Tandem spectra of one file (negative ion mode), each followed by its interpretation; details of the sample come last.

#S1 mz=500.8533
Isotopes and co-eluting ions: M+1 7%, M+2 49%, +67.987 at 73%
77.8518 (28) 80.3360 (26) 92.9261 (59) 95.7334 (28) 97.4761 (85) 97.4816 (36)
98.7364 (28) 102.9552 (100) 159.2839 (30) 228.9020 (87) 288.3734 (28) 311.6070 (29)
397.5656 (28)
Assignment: Reads as inorganic or metal-containing ion. Confidence 0.80. Elutes at 18.4 min. Collision energy 25.

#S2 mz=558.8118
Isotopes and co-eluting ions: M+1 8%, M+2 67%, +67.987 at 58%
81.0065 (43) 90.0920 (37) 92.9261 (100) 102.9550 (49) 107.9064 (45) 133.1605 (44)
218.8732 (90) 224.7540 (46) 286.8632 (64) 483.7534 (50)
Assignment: Reads as inorganic or metal-containing ion. Confidence 0.65. Elutes at 18.4 min. Collision energy 25.

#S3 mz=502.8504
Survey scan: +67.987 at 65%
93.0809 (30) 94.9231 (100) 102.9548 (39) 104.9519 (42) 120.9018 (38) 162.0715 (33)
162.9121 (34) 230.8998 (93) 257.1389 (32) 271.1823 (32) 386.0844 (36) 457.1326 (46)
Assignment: Reads as inorganic or metal-containing ion. Confidence 0.80. Elutes at 18.5 min. Collision energy 25.

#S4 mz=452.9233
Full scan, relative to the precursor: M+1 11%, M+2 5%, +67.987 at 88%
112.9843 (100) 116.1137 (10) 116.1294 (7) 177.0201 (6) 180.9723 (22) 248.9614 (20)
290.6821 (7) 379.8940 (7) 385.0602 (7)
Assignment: Reads as inorganic or metal-containing ion. Confidence 0.80. Elutes at 18.7 min. Collision energy 25.

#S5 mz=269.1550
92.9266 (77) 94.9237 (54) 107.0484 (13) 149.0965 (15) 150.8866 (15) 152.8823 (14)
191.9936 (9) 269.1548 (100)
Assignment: Ion formula probably C18H21O2-. The spectrum may be mixed. Elutes at 18.8 min. Collision energy 25.

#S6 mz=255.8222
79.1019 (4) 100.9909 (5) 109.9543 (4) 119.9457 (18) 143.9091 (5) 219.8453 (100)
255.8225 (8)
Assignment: Reads as inorganic or metal-containing ion. Confidence 0.65. Elutes at 18.8 min. Collision energy 25.

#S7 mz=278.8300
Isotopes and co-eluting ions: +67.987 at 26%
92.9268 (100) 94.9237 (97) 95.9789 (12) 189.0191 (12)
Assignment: Reads as inorganic or metal-containing ion. Confidence 0.65. Elutes at 18.9 min. Collision energy 25.

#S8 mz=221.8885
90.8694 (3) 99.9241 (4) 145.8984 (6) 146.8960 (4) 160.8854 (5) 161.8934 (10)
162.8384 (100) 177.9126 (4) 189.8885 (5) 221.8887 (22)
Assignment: Reads as inorganic or metal-containing ion. Confidence 0.80. Elutes at 18.9 min. Collision energy 25.

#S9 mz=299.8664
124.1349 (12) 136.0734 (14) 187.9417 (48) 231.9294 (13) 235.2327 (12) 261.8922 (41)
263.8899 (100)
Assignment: Reads as inorganic or metal-containing ion. Confidence 0.80. Elutes at 18.9 min. Collision energy 25.

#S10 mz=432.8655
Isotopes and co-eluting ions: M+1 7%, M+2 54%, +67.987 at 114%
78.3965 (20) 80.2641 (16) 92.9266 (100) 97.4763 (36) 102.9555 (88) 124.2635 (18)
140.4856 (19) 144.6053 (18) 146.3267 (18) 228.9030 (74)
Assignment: Reads as inorganic or metal-containing ion. Confidence 0.80. Elutes at 19.1 min. Collision energy 25.

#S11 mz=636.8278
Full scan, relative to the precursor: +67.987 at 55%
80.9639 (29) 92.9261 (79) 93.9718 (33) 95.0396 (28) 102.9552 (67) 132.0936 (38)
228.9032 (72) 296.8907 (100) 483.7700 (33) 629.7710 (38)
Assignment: Reads as inorganic or metal-containing ion. Confidence 0.65. Elutes at 19.1 min. Collision energy 25.

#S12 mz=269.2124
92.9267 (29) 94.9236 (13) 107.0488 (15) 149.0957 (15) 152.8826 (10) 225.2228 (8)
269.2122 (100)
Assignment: Ion formula probably C16H29O3-. The call may need more than this one scan. The spectrum may be mixed. Elutes at 19.2 min. Collision energy 25.

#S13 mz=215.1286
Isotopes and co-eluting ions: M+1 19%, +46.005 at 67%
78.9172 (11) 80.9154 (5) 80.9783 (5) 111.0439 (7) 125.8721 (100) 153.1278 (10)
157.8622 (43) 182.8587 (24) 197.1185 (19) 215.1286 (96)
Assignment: Ion formula probably C11H19O4-. This scan alone may not settle the call. Elutes at 19.2 min. Collision energy 25.

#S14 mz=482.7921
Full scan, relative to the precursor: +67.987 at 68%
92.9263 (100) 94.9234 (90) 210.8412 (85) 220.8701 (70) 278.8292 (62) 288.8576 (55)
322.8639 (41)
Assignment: Reads as inorganic or metal-containing ion. Confidence 0.65. Elutes at 19.2 min. Collision energy 25.

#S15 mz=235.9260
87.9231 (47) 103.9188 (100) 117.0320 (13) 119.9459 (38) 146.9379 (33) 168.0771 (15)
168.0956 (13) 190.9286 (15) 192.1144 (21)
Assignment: Reads as inorganic or metal-containing ion. Confidence 0.80. The spectrum may be mixed. Elutes at 19.3 min. Collision energy 25.

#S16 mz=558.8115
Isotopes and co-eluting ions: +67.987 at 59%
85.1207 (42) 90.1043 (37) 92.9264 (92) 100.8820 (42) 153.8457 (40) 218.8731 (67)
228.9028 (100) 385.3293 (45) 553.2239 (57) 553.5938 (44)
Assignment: Reads as inorganic or metal-containing ion. Confidence 0.65. Elutes at 19.3 min. Collision energy 25.

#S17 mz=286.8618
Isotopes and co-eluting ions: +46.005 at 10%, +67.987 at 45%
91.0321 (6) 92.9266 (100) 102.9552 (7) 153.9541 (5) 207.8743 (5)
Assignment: Reads as inorganic or metal-containing ion. Confidence 0.65. Elutes at 19.3 min. Collision energy 25.

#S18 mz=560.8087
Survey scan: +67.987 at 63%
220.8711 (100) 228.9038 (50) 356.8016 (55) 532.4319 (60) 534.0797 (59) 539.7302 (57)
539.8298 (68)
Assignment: Reads as inorganic or metal-containing ion. Confidence 0.65. Elutes at 19.5 min. Collision energy 25.

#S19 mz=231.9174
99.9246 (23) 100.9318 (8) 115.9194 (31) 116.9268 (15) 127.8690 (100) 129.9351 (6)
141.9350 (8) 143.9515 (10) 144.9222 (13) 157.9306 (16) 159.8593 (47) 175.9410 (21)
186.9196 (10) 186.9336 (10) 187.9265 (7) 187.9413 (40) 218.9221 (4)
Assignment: Reads as inorganic or metal-containing ion. Confidence 0.80. The spectrum may be mixed. Elutes at 19.5 min. Collision energy 25.

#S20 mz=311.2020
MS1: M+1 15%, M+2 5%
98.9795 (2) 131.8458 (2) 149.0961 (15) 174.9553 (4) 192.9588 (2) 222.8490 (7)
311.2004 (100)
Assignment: Likely formula C21H28O2 ([M-H]-, ion C21H27O2-). Elutes at 19.7 min. Collision energy 25.

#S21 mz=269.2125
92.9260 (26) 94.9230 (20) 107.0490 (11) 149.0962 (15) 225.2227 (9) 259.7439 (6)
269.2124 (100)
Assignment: Ion formula probably C16H29O3-. The call may need more than this one scan. The spectrum may be mixed. Elutes at 19.7 min. Collision energy 25.

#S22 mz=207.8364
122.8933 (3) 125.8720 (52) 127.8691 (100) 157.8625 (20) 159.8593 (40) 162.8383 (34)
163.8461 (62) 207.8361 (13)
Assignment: Reads as inorganic or metal-containing ion. Confidence 0.80. Elutes at 19.7 min. Collision energy 25.

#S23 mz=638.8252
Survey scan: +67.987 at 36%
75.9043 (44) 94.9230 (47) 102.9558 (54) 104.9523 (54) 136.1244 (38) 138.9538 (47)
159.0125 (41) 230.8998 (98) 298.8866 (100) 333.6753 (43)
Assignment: Reads as inorganic or metal-containing ion. Confidence 0.65. Elutes at 19.8 min. Collision energy 25.

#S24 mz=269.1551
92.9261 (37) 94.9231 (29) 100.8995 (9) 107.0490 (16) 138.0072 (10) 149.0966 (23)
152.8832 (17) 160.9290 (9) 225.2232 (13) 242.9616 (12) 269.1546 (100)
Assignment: Ion formula probably C18H21O2-. The spectrum may be mixed. Elutes at 19.8 min. Collision energy 25.

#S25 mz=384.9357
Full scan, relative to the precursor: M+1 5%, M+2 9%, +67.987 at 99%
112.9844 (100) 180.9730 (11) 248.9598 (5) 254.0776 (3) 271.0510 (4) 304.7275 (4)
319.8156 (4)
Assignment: Probably not a sample metabolite as such: salt cluster ion, C6O6F9Na2-. Confidence 0.96. Elutes at 19.8 min. Collision energy 25.

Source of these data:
Species: Homo sapiens
Acquired on: Thermo Q Exactive Orbitrap
Run details: blank or medium control
Material: renal cancer cells
Strain: RCC4
Genotype: control shRNA (shNC)
Medium: DMEM with 10% fetal bovine serum
Extract: methanol-chloroform lipid extraction
Method: negative ion mode
Title: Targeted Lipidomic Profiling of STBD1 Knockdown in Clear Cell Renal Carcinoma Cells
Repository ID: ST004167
